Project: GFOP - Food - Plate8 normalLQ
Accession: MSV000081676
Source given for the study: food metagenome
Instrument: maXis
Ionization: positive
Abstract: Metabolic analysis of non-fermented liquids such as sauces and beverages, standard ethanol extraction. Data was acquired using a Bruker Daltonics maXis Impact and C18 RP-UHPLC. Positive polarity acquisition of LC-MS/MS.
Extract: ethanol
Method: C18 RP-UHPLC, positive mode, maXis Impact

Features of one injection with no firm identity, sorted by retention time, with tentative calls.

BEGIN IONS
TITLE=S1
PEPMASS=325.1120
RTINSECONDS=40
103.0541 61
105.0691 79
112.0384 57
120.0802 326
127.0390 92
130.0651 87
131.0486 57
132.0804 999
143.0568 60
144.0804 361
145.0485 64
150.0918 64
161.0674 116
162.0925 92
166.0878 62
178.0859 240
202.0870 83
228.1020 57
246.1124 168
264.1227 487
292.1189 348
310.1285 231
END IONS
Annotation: Low-mass fragments fit 144.0804 C10H10N+, 132.0804 C9H10N+, 130.0651 C9H8N+, 127.0390 C6H7O3+, 120.0802 C8H10N+, 112.0384 C5H6NO2+, 105.0691 C8H9+, 103.0541 C8H7+. Often a marker: 120.0802 (phenylalanine immonium); isomers are possible.

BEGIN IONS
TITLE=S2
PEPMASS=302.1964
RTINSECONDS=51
81.0685 95 C6H9+
84.0811 55 C5H10N+
101.0194 47
102.0910 999 C5H12NO+
123.1158 529 C9H15+
128.1051 99
160.0425 45
160.0734 48
161.0803 46 C7H13O4+
178.0875 47
179.0889 86
185.0843 128
195.0848 112
204.8046 46
216.1017 145
222.0930 48
223.0808 93
247.0818 100
257.0912 50
265.0884 45
271.1185 137
302.1950 342 C15H28NO5+ (precursor)
END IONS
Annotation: [M+H]+ of C15H27NO5; best candidate, uncertain: CC1(C)CC(OC(=O)CCC(=O)O)CC(C)(C)N1CCO. This scan alone may not settle the call. Confidence 0.60.
Chance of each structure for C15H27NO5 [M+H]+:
  CC1(C)CC(OC(=O)CCC(=O)O)CC(C)(C)N1CCO (60%)
  CC1(C)CC(O)CC(C)(C)N1CCOC(=O)CCC(=O)O (4%)
  CCON1C(C)(C)CC(OC(=O)CCC(=O)O)CC1(C)C (3%)
  CC(O)N1C(C)(C)CC(OC(=O)CCC(=O)O)CC1(C)C (3%)
  none of these (30%)

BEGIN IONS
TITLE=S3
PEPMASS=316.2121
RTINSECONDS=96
85.0647 79 C5H9O+
86.0969 126 C5H12N+
99.0438 106 C5H7O2+
102.0902 52 C5H12NO+
115.0387 182 C5H7O3+
123.1180 63
144.0644 63 C6H10NO3+
149.0595 84 C9H9O2+
156.0791 28
159.0650 298 C7H11O4+
160.0656 33
176.0906 160 C7H14NO4+
182.0784 28
184.1661 32
202.0985 27
216.1228 999 C10H18NO4+
217.1259 122
218.1281 27
299.1042 32
301.1181 33
316.2127 242 C16H30NO5+ (precursor)
END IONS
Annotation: [M+H]+ of C16H29NO5; best candidate, uncertain: COC(=O)CCC(=O)OCCN1C(C)(C)CC(O)CC1(C)C. Confidence 0.63.
Chance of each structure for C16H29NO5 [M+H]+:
  COC(=O)CCC(=O)OCCN1C(C)(C)CC(O)CC1(C)C (63%)
  C=C(CC(=O)OC)OOCCN1C(C)(C)CC(O)CC1(C)C (6%)
  COC(=O)CCC(=O)OCCN1C(C)(C)CCC(O)C1(C)C (3%)
  none of these (28%)

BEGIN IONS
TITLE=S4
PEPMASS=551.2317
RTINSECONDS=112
185.0414 206 C6H10NaO5+
287.1099 999
288.1134 165
289.1149 26
END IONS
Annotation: Best ion formula, uncertain: C22H40NaO14+. Confidence 0.70.

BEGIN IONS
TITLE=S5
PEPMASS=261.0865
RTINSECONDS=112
115.0545 26
116.0473 26
119.0508 38
137.0591 27
140.0481 29
142.0642 337 C10H8N+
143.0677 27
145.0749 57 C9H9N2+
170.0591 999 C11H8NO+ (loss of C2H5NO3)
171.0631 136
188.0701 303 C11H10NO2+ (loss of C2H3NO2)
189.0756 26
END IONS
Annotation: [M+H]+ of C13H12N2O4; best candidate, uncertain: O=C(O)C1Cc2c([nH]c3ccccc23)C(C(=O)O)N1. Confidence 0.59.
Chance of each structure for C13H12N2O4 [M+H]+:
  O=C(O)C1Cc2c([nH]c3ccccc23)C(C(=O)O)N1 (59%)
  none of these (41%)

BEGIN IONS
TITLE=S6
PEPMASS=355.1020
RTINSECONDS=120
145.0278 70 C9H5O2+
163.0370 68
177.0538 281 C10H9O3+
193.0485 59 C10H9O4+
200.2388 67
205.0487 379 C11H9O4+
206.0535 153
217.0517 63
219.0664 76
233.0443 58 C12H9O5+
235.0605 999
236.0638 84
245.0804 139 C14H13O4+
247.0584 55 C13H11O5+
259.0594 152 C14H11O5+ (loss of C2H8O4)
265.0725 116
273.0734 53 C15H13O5+ (loss of CH6O4)
277.0706 54 C14H13O6+ (loss of C2H6O3)
289.0707 98 C15H13O6+ (loss of CH6O3)
319.0816 245 C16H15O7+ (loss of 2 H2O)
337.0919 129 C16H17O8+ (loss of H2O)
355.1017 62 C16H19O9+ (precursor)
END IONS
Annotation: Ion formula C16H19O9+; adduct and structure open. Confidence 1.00.

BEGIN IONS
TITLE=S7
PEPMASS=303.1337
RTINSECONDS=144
182.0832 29
195.0911 999 C13H11N2+
196.0946 133
206.0832 39
207.0909 111 C14H11N2+ (loss of C2H8O4)
208.0973 33
224.0933 36
225.1014 47 C14H13N2O+ (loss of C2H6O3)
267.1128 31
285.1230 321 C16H17N2O3+ (loss of H2O)
286.1262 42
303.1331 48 C16H19N2O4+ (precursor)
END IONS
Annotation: [M+H]+ of C16H18N2O4; best candidate, uncertain: Aspergillspin B, OCC(O)C(O)CC(O)c1nccc2c1[nH]c1ccccc12. Likely class: Harmala alkaloids. Confidence 0.63.
Chance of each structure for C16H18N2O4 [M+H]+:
  Aspergillspin B, OCC(O)C(O)CC(O)c1nccc2c1[nH]c1ccccc12 (63%)
  none of these (37%)

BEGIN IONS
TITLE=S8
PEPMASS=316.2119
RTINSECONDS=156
81.0698 90 C6H9+
84.0806 43 C5H10N+
85.0255 27
86.0943 35
87.0451 38
102.0908 999 C5H12NO+
103.0969 36
105.0323 28
115.0400 101
121.1033 28
123.1168 401 C9H15+
128.1070 111 C7H14NO+
149.0600 73 C9H9O2+
184.1677 55 C11H22NO+
195.0911 233
196.0974 42
201.1012 41
206.0846 59
224.0933 43
299.1026 66
316.2132 231 C16H30NO5+ (precursor)
END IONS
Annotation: C16H30NO5+; most likely C16H29NO5 as [M+H]+. No structure assigned. This scan alone may not settle the call. Confidence 0.85.
Chance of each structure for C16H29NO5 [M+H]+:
  COC(=O)CCC(=O)OCCN1C(C)(C)CC(O)CC1(C)C (9%)
  CC1(C)CC(OC(=O)CCCC(=O)O)CC(C)(C)N1CCO (in silico) (3%)
  none of these (88%)

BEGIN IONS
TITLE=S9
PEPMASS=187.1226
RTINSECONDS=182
115.0535 46 C9H7+ (loss of C3H8N2)
117.0585 50
118.0642 28
128.0612 84
129.0681 28
130.0641 123 C9H8N+ (loss of C3H7N)
141.0681 29
142.0647 40 C10H8N+ (loss of C2H7N)
143.0724 928 C10H9N+•
144.0784 170
154.0643 169
155.0720 292 C11H9N+•
156.0758 37
157.0865 51
158.0960 999 C11H12N+ (loss of CH3N)
159.0992 108
167.0736 26
168.0806 144
169.0879 51
170.0959 379 C12H12N+ (loss of NH3)
171.0987 29
END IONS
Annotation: [M+H]+ of C12H14N2; best candidate, uncertain: Tetrahydroharman, CC1NCCc2c1[nH]c1ccccc21. Confidence 0.63.
Chance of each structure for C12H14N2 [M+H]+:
  Tetrahydroharman, CC1NCCc2c1[nH]c1ccccc21 (63%)
  1-methyl-2,3,4,5-tetrahydro-1H-pyrido[4,3-b]indole, CC1NCCc2[nH]c3ccccc3c21 (6%)
  none of these (31%)

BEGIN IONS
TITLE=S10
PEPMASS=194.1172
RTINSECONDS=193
91.0551 59
93.0678 43
103.0542 390 C8H7+ (loss of C3H9NO2)
105.0711 49
106.0613 81
107.0457 70
110.0709 58
120.0802 999 C8H10N+ (loss of C3H6O2)
121.0834 83
123.0463 68
135.0470 55
138.0664 403 C8H10O2+•
END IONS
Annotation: [M+H]+ of C11H15NO2; best candidate, uncertain: Ethyl L-phenylalanate, CCOC(=O)C(N)Cc1ccccc1. Confidence 0.61.
Chance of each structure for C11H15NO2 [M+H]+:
  Ethyl L-phenylalanate, CCOC(=O)C(N)Cc1ccccc1 (61%)
  none of these (39%)

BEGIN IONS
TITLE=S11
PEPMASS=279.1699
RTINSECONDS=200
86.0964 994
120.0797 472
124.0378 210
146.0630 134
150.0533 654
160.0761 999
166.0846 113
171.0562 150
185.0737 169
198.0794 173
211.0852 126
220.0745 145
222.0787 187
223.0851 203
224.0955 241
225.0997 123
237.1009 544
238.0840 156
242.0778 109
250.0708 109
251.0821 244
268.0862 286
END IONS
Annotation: Ion formula C15H23N2O3+; adduct and structure open. This scan alone may not settle the call.

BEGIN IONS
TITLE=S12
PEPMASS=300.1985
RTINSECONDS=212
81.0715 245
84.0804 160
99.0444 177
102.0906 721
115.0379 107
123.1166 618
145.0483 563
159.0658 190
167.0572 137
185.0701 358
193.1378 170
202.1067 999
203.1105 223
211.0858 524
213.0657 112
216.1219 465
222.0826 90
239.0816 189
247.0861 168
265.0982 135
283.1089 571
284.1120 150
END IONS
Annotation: Likely magnesium adduct ion: MgC12H31NO4Na+. Confidence 0.56.

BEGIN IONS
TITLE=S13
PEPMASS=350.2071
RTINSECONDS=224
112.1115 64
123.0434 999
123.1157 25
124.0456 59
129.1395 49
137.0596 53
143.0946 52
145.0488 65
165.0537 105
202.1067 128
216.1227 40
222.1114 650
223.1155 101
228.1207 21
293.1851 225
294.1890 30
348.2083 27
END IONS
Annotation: Formula candidates: C18H28N3O4+, score 0.48. Low-mass fragments fit 112.1115 C7H14N+.

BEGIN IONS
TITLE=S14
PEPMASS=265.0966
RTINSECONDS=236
167.0597 92 C11H7N2+ (piece *c1nccc2c1[nH]c1ccccc12)
185.0702 113 C11H9N2O+ (loss of C5H4O)
205.0757 31
206.0833 965 C14H10N2+•
207.0889 266
208.0947 38
219.0911 249 C15H11N2+ (loss of CH2O2)
220.0949 44
235.0861 94 C15H11N2O+ (loss of CH2O)
247.0860 400 C16H11N2O+ (loss of H2O)
248.0909 97
265.0967 999 C16H13N2O2+ (precursor)
END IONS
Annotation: Likely Perlolyrine, OCc1ccc(-c2nccc3c2[nH]c2ccccc23)o1 (C16H12N2O2, [M+H]+). Confidence 0.74.
Chance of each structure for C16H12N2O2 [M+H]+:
  Perlolyrine, OCc1ccc(-c2nccc3c2[nH]c2ccccc23)o1 (74%)
  none of these (26%)

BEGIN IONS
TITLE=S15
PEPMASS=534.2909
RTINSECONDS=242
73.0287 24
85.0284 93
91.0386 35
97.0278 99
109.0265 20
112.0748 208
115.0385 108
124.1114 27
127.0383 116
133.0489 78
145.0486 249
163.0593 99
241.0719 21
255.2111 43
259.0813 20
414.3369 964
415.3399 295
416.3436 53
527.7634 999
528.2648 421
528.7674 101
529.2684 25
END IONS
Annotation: Best ion formula, uncertain: C25H44NO11+. Much of the strong signal is not assigned to this ion.

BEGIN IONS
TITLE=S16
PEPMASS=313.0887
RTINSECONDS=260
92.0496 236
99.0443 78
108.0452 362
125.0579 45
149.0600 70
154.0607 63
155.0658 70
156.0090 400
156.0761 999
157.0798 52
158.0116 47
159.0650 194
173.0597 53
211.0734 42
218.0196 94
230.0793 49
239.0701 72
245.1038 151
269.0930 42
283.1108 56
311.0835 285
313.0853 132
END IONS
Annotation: Low-mass fragments fit 99.0443 C5H7O2+, 92.0496 C6H6N+.

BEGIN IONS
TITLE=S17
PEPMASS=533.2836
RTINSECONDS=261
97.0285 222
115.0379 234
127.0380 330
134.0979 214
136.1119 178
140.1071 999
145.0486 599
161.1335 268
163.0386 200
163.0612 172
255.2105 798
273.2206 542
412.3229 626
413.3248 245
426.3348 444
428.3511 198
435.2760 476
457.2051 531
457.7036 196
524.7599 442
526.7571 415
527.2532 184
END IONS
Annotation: Low-mass fragments fit 140.1071 C8H14NO+, 136.1119 C9H14N+, 115.0379 C5H7O3+, 97.0285 C5H5O2+.

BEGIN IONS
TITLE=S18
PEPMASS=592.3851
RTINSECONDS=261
140.1063 625 C8H14NO+
141.1077 50
145.0490 47 C6H9O4+
147.1162 86 C11H15+
159.1164 48 C12H15+
161.1313 250 C12H17+
253.1946 67 C19H25+
255.2106 999 C19H27+
256.2124 271
273.2209 148 C19H29O+
311.0823 65
435.2743 598 C25H39O6+
436.2761 121
546.3798 87 C32H52NO6+ (loss of CH2O2)
571.3827 210
572.3848 67
574.3755 795
575.3774 279
576.3906 174
589.3932 321
590.4039 281
592.3857 169 C33H54NO8+ (precursor)
END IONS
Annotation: C33H54NO8+; most likely C33H53NO8 as [M+H]+. No structure assigned. Likely class: Steroids and steroid derivatives. Confidence 0.88.

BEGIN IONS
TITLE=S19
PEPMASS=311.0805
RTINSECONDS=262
92.0491 186 C6H6N+ (piece *c1ccc(N)cc1)
108.0437 345 C6H6NO+
109.0475 24
110.0588 31
125.0574 27
127.0495 40
141.0521 44
154.0603 116 C6H8N3O2+ (piece *Nc1cc(OC)nc(OC)n1)
155.0678 84
156.0109 399 C6H6NO2S+ (piece *S(=O)(=O)c1ccc(N)cc1)
156.0761 999 C6H10N3O2+ (piece *Nc1cc(OC)nc(OC)n1)
157.0132 22
157.0787 68
173.0580 85
218.0220 90 C6H8N3O4S+ (piece *S(=O)(=O)Nc1cc(OC)nc(OC)n1)
230.0788 44
245.1030 132 C12H13N4O2+ (loss of H2O2S)
311.0804 193 C12H15N4O4S+ (precursor)
END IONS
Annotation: Likely Sulfadimethoxine, COc1cc(NS(=O)(=O)c2ccc(N)cc2)nc(OC)n1 (C12H14N4O4S, [M+H]+). Confidence 0.79.
Chance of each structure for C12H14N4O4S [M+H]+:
  Sulfadimethoxine, COc1cc(NS(=O)(=O)c2ccc(N)cc2)nc(OC)n1 (79%)
  sulphamoprine, COc1cc(OC)nc(NS(=O)(=O)c2ccc(N)cc2)n1 (9%)
  Sulfadoxine, COc1ncnc(NS(=O)(=O)c2ccc(N)cc2)c1OC (5%)
  none of these (7%)

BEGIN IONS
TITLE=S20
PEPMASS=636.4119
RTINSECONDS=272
147.1179 34
149.0951 161 C10H13O+
159.1154 34
161.1324 54 C12H17+
163.1101 49 C11H15O+
255.2104 352 C19H27+
256.2133 56
273.2202 47 C19H29O+
416.3505 46 C27H46NO2+
435.2734 301 C25H39O6+
436.2751 85
528.7728 54
529.2737 36
547.3632 176
548.3655 46
558.3828 42
576.3906 999
577.3938 419
578.4033 141 C33H56NO7+ (loss of C2H2O2)
579.4042 29
618.4025 65
636.4099 464 C35H58NO9+ (precursor)
END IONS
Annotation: C35H58NO9+; most likely C35H57NO9 as [M+H]+. No structure assigned. Likely class: Steroids and steroid derivatives. Confidence 0.94.
Chance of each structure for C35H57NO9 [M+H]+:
  CC(=O)OC1CC(C)CNC12OC1CC3C4CCC5CC(OC6OC(CO)C(O)C(O)C6O)CCC5(C)C4CCC3(C)C1C2C (in silico) (19%)
  none of these (81%)

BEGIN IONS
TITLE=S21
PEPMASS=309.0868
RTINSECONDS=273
180.0803 32
205.0755 45 C14H9N2+
206.0832 164 C14H10N2+•
207.0900 75 C14H11N2+
217.0757 28
232.0627 22
234.0779 37
235.0858 77 C15H11N2O+ (loss of C2H2O3)
263.0811 999 C16H11N2O2+ (loss of CH2O2)
264.0841 165
281.0917 121 C16H13N2O3+ (loss of CO)
309.0866 59 C17H13N2O4+ (precursor)
END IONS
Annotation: Likely Flazin, O=C(O)c1cc2c([nH]c3ccccc32)c(-c2ccc(CO)o2)n1 (C17H12N2O4, [M+H]+). Confidence 0.81.
Chance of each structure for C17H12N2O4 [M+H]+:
  Flazin, O=C(O)c1cc2c([nH]c3ccccc32)c(-c2ccc(CO)o2)n1 (81%)
  none of these (19%)

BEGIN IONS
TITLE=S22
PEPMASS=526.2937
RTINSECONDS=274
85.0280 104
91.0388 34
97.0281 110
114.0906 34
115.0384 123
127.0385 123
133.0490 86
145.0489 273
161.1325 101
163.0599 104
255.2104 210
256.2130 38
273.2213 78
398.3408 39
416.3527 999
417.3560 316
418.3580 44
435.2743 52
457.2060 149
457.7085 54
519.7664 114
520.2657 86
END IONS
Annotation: Low-mass fragments fit 161.1325 C12H17+, 115.0384 C5H7O3+, 85.0280 C4H5O2+.
